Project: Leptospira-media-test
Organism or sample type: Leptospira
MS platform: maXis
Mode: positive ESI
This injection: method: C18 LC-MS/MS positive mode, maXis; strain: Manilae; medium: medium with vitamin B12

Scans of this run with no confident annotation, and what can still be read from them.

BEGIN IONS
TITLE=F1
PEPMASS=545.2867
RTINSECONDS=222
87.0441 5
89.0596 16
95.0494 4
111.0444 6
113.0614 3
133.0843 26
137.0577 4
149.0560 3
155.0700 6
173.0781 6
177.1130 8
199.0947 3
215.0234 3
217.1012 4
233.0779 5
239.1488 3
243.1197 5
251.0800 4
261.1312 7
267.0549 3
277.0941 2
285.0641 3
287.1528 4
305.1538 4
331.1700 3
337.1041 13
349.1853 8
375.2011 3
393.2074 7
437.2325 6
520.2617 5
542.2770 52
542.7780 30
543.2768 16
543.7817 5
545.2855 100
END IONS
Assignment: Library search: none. No confident formula. Low-mass fragments fit 111.0444 C6H7O2+, 95.0494 C6H7O+, 89.0596 C4H9O2+, 87.0441 C4H7O2+. Often a marker: 89.0596 (polyethylene glycol unit); isomers are possible.

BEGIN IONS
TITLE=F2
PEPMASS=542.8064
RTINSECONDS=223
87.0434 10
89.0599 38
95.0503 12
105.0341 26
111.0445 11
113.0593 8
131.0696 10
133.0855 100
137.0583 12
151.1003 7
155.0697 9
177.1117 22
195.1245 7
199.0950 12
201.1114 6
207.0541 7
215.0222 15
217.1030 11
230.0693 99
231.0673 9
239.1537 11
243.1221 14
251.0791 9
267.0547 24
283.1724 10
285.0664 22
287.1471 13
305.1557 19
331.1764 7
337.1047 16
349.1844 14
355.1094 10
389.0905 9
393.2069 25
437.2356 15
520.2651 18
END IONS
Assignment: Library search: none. No confident formula. Low-mass fragments fit 111.0445 C6H7O2+, 89.0599 C4H9O2+, 87.0434 C4H7O2+. Often a marker: 89.0599 (polyethylene glycol unit); isomers are possible.

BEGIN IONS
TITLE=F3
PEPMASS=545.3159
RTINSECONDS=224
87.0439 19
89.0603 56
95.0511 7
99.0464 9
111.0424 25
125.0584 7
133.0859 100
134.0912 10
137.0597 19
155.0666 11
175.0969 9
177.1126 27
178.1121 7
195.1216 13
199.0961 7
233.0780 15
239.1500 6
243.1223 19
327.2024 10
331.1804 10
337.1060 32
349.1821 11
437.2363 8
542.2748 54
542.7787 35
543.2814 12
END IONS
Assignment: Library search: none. No confident formula. Low-mass fragments fit 89.0603 C4H9O2+, 87.0439 C4H7O2+. Often a marker: 89.0603 (polyethylene glycol unit); isomers are possible.

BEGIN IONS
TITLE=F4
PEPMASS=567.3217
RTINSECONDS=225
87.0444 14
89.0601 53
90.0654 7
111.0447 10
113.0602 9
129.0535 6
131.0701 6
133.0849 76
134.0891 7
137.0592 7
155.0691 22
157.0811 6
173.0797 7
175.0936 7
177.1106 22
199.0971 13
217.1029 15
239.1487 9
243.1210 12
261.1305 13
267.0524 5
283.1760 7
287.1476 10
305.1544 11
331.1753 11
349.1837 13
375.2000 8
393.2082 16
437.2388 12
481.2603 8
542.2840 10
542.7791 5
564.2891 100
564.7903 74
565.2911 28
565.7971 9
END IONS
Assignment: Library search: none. No confident formula. Low-mass fragments fit 113.0602 C6H9O2+, 111.0447 C6H7O2+, 89.0601 C4H9O2+, 87.0444 C4H7O2+. Often a marker: 89.0601 (polyethylene glycol unit); isomers are possible.

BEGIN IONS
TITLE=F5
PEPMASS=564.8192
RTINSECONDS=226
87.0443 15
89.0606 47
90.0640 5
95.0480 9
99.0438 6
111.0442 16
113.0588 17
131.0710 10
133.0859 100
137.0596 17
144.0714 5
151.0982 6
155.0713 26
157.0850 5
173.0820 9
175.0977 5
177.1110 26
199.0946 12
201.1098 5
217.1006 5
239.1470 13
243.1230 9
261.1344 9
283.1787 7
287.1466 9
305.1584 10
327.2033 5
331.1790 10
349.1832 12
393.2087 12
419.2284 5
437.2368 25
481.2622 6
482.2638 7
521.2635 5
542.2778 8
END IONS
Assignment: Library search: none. No confident formula. Low-mass fragments fit 131.0710 C6H11O3+, 111.0442 C6H7O2+, 89.0606 C4H9O2+, 87.0443 C4H7O2+. Often a marker: 89.0606 (polyethylene glycol unit); isomers are possible.

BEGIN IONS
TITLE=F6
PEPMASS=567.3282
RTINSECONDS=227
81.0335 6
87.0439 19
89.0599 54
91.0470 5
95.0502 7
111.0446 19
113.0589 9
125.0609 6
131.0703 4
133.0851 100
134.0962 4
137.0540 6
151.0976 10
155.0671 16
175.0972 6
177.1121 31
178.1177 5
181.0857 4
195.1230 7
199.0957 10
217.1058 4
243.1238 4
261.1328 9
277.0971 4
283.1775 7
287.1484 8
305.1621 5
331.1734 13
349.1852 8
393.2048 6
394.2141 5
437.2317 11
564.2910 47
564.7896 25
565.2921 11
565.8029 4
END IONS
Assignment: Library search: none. No confident formula. Low-mass fragments fit 111.0446 C6H7O2+, 89.0599 C4H9O2+, 87.0439 C4H7O2+. Often a marker: 89.0599 (polyethylene glycol unit); isomers are possible.

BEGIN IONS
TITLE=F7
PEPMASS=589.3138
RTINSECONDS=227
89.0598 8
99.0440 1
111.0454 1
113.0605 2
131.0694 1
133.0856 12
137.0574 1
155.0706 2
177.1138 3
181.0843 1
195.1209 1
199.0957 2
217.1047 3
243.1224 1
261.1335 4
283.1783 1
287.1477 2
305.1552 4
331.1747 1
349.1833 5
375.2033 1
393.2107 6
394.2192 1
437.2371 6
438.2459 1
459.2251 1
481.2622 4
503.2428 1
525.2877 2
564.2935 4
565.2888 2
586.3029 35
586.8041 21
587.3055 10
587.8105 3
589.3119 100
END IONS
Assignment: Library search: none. No confident formula. Low-mass fragments fit 155.0706 C8H11O3+, 89.0598 C4H9O2+. Often a marker: 89.0598 (polyethylene glycol unit); isomers are possible.

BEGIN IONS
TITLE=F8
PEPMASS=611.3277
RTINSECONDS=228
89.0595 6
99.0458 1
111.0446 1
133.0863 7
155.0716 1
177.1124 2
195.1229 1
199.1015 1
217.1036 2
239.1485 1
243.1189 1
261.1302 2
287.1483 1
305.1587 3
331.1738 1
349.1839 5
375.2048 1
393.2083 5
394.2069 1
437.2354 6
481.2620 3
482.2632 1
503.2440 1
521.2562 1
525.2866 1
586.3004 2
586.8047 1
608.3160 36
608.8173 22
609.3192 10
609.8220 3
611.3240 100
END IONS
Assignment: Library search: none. No confident formula. Low-mass fragments fit 133.0863 C6H13O3+, 89.0595 C4H9O2+. Often a marker: 133.0863 (polyethylene glycol unit), 89.0595 (polyethylene glycol unit); isomers are possible.

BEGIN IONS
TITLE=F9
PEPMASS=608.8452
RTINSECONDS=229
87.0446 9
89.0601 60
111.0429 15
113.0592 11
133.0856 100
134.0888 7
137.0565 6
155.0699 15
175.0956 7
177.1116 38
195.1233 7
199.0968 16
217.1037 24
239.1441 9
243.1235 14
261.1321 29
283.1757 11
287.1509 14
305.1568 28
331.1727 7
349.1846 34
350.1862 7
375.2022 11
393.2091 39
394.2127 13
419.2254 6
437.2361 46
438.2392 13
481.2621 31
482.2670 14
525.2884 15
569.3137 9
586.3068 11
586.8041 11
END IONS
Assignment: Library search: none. No confident formula. Low-mass fragments fit 89.0601 C4H9O2+, 87.0446 C4H7O2+. Often a marker: 89.0601 (polyethylene glycol unit); isomers are possible.

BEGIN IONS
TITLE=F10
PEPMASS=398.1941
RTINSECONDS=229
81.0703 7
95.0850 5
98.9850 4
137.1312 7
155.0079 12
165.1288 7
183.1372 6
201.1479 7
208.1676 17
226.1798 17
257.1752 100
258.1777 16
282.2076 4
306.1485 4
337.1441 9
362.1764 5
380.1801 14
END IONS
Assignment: Ion formula probably C16H33NO8P+. (p = 0.54).
Fragment ions: 81.0703 C6H9+; 95.0850 C7H11+; 183.1372 C11H19O2+; 201.1479 C11H21O3+; 226.1798 C13H24NO2+; 257.1752 C14H25O4+

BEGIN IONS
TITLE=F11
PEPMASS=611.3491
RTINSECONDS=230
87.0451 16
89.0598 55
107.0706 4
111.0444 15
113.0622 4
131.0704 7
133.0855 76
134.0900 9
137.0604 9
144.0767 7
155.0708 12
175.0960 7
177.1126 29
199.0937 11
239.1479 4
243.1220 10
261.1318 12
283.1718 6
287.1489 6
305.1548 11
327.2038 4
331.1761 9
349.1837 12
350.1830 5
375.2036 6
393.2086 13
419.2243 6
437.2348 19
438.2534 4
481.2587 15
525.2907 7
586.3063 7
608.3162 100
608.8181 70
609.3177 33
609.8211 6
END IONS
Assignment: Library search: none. No confident formula. Low-mass fragments fit 155.0708 C8H11O3+, 137.0604 C8H9O2+, 131.0704 C6H11O3+, 111.0444 C6H7O2+, 89.0598 C4H9O2+. Often a marker: 89.0598 (polyethylene glycol unit); isomers are possible.

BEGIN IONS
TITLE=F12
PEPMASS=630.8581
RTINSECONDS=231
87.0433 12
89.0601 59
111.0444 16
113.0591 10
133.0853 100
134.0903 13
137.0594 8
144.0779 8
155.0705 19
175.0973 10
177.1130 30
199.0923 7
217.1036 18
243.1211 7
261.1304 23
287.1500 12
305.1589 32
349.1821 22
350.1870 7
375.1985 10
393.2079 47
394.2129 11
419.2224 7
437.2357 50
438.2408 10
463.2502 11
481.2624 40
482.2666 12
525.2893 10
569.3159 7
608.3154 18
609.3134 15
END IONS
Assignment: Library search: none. No confident formula. Low-mass fragments fit 155.0705 C8H11O3+, 111.0444 C6H7O2+, 89.0601 C4H9O2+, 87.0433 C4H7O2+. Often a marker: 89.0601 (polyethylene glycol unit); isomers are possible.

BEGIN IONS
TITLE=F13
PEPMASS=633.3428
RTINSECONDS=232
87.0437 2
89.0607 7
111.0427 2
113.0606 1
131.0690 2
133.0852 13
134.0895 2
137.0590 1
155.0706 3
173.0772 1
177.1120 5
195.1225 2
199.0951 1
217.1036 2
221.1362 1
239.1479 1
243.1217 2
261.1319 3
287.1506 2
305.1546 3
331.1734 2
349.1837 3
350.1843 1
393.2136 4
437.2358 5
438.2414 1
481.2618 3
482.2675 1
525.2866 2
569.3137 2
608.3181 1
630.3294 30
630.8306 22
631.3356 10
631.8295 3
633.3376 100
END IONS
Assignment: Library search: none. No confident formula. Low-mass fragments fit 155.0706 C8H11O3+, 89.0607 C4H9O2+, 87.0437 C4H7O2+. Often a marker: 89.0607 (polyethylene glycol unit); isomers are possible.

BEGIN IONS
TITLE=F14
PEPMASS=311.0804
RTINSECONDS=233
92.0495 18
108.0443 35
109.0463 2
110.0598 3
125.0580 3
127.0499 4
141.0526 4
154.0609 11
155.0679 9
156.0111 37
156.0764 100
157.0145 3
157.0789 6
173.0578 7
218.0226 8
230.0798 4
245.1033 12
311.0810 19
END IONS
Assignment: [M+H]+ of C12H14N4O4S, probably Sulfadimethoxine, COc1cc(NS(=O)(=O)c2ccc(N)cc2)nc(OC)n1. Likely class: Benzene and substituted derivatives. (p = 0.79).
Candidates for C12H14N4O4S [M+H]+, with the chance of each: 0.79 Sulfadimethoxine, COc1cc(NS(=O)(=O)c2ccc(N)cc2)nc(OC)n1; 0.09 sulphamoprine, COc1cc(OC)nc(NS(=O)(=O)c2ccc(N)cc2)n1; 0.05 Sulfadoxine, COc1ncnc(NS(=O)(=O)c2ccc(N)cc2)c1OC; 0.07 not listed
Fragment ions: 92.0495 C6H6N+ (piece *c1ccc(N)cc1); 108.0443 C6H6NO+; 127.0499 C5H7N2O2+; 154.0609 C6H8N3O2+ (piece *Nc1cc(OC)nc(OC)n1); 156.0111 C6H6NO2S+ (piece *S(=O)(=O)c1ccc(N)cc1); 156.0764 C6H10N3O2+ (piece *Nc1cc(OC)nc(OC)n1); 218.0226 C6H8N3O4S+ (piece *S(=O)(=O)Nc1cc(OC)nc(OC)n1); 245.1033 C12H13N4O2+ loss of H2O2S; 311.0810 C12H15N4O4S+ (precursor)

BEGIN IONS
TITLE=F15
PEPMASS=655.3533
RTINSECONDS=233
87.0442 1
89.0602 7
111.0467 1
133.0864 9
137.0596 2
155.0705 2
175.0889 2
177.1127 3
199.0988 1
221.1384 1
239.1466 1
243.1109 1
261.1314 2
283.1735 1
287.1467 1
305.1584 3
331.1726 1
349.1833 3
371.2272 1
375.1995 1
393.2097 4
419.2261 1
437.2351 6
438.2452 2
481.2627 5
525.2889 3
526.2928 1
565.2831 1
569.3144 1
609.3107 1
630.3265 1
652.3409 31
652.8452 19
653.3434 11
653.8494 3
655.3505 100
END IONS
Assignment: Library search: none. No confident formula. Low-mass fragments fit 155.0705 C8H11O3+, 133.0864 C6H13O3+, 89.0602 C4H9O2+. Often a marker: 133.0864 (polyethylene glycol unit), 89.0602 (polyethylene glycol unit); isomers are possible.

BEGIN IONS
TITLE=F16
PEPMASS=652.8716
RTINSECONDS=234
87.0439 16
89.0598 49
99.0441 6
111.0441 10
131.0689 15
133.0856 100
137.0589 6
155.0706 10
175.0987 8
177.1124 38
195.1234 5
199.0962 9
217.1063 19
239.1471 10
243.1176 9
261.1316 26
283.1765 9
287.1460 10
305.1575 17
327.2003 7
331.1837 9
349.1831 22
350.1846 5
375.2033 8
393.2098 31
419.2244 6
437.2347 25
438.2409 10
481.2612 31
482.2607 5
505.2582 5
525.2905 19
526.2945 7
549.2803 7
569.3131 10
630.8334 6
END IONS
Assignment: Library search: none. No confident formula. Low-mass fragments fit 155.0706 C8H11O3+, 89.0598 C4H9O2+, 87.0439 C4H7O2+. Often a marker: 89.0598 (polyethylene glycol unit); isomers are possible.
